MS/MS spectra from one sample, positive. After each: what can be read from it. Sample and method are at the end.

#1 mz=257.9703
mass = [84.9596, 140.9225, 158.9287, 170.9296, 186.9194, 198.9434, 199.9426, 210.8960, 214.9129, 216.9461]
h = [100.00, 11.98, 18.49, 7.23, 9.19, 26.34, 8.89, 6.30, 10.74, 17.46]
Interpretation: Reads as inorganic or metal-containing ion. Confidence 0.80. Retention time: 42 s.

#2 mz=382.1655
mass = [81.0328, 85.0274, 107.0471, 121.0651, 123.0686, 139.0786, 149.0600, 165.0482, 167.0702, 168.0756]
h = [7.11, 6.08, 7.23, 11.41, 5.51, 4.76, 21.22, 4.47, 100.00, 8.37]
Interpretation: Likely formula C15H24O10 ([M+NH4]+, ion C15H28NO10+). Class: Prenol lipids. A better scan would help confirm this. Confidence 0.92. Retention time: 72 s.
Chance of each structure for C15H24O10 [M+NH4]+: Harpagide, CC1(O)CC(O)C2(O)C=COC(OC3OC(CO)C(O)C(O)C3O)C12 0.13; CC1(O)C(O)CC2(O)C=COC(OC3OC(CO)C(O)C(O)C3O)C21 0.03; not listed 0.84
Annotated peaks: m/z 81.0328 C5H5O+; m/z 85.0274 C4H5O2+; m/z 121.0651 C8H9O+; m/z 149.0600 C9H9O2+; m/z 167.0702 C9H11O3+

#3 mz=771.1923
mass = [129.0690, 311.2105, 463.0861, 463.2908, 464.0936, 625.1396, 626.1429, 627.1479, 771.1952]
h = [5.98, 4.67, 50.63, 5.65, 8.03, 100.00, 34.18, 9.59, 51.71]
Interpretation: Likely formula C33H38O21 ([M+H]+, ion C33H39O21+). Confidence 0.73. Retention time: 323 s.
Annotated peaks: m/z 129.0690 C10H9+; m/z 463.0861 C21H19O12+; m/z 625.1396 C27H29O17+ loss of C6H10O4; m/z 771.1952 C33H39O21+ precursor

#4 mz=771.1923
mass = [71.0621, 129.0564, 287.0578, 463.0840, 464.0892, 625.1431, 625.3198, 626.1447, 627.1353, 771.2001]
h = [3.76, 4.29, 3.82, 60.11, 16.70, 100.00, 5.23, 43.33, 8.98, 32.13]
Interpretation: Likely formula C33H38O21 ([M+H]+, ion C33H39O21+). Confidence 0.72. Retention time: 324 s.
Annotated peaks: m/z 129.0564 C6H9O3+; m/z 463.0840 C21H19O12+; m/z 625.1431 C27H29O17+ loss of C6H10O4; m/z 771.2001 C33H39O21+ precursor

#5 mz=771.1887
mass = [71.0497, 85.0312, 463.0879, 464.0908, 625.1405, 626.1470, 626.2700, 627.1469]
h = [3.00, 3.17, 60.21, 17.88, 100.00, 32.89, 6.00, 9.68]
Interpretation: Likely formula C33H38O21 ([M+H]+, ion C33H39O21+). Confidence 0.73. Retention time: 325 s.
Annotated peaks: m/z 625.1405 C27H29O17+ loss of C6H10O4

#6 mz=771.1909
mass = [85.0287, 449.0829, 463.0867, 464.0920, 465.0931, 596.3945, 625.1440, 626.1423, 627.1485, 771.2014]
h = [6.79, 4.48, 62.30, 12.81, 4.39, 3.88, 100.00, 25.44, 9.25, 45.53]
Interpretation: Likely formula C33H38O21 ([M+H]+, ion C33H39O21+). Confidence 0.73. Retention time: 326 s.
Annotated peaks: m/z 85.0287 C4H5O2+; m/z 463.0867 C21H19O12+; m/z 625.1440 C27H29O17+ loss of C6H10O4; m/z 771.2014 C33H39O21+ precursor

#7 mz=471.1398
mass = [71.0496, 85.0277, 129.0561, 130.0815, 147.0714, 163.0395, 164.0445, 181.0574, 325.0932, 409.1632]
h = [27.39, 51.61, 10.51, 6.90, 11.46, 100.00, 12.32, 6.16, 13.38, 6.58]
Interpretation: Reads as metal adduct ion. Confidence 0.58. Retention time: 328 s.

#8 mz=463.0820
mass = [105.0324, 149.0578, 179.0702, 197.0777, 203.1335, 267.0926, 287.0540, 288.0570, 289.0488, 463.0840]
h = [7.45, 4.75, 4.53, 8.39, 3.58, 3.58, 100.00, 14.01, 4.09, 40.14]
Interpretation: The ion is C21H19O12+. Class: Flavonoids. A better scan would help confirm this. Confidence 0.94. Retention time: 418 s.
Chance of each structure: O=C(O)C1OC(Oc2cc3c(O)cc(O)cc3[o+]c2-c2ccc(O)c(O)c2)C(O)C(O)C1O as [M]+ 0.08; O=C(O)C1OC(Oc2cc(O)c3cc(O)c(-c4ccc(O)c(O)c4)[o+]c3c2)C(O)C(O)C1O as [M]+ 0.04; Luteolin 7-glucuronide, O=C(O)C1OC(Oc2cc(O)c3c(=O)cc(-c4ccc(O)c(O)c4)oc3c2)C(O)C(O)C1O as [M+H]+ 0.03; not listed 0.85
Annotated peaks: m/z 105.0324 C7H5O+; m/z 149.0578 C9H9O2+; m/z 179.0702 C10H11O3+; m/z 287.0540 C15H11O6+ loss of C6H8O6; m/z 463.0840 C21H19O12+ precursor

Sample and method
Species: Eremophila ternifolia
MS platform: micrOTOF-Q II
Setting: eremean
Phylogenetic clade: h3
Material: leaf extract
Study: Plant tribe Myoporeae: 291 species and subspecies
Tags: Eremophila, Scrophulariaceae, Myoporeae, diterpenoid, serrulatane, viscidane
